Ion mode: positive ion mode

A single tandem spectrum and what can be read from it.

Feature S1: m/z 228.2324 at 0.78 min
strong (>30%): 70.065 [C4H8N+] 228.232 [C14H30NO+ (precursor)]
medium (5-30%): 86.097 [C5H12N+] 163.940 181.952
weak (<5%): 67.948 116.070 122.875
Likely formula C14H29NO ([M+H]+, ion C14H30NO+). Estimated probability 0.76.
Structure candidates for C14H29NO [M+H]+, most likely first: Tetradecanamide, CCCCCCCCCCCCCC(N)=O, p=0.23; 2-(dodec-1-enylamino)ethanol, CCCCCCCCCCC=CNCCO, p=0.04; N-dodecylacetamide, CCCCCCCCCCCCNC(C)=O, p=0.04; 4-decylmorpholine, CCCCCCCCCCN1CCOCC1, p=0.04; 1-aminotetradec-3-en-2-ol, CCCCCCCCCCC=CC(O)CN, p=0.03; not listed, p=0.62
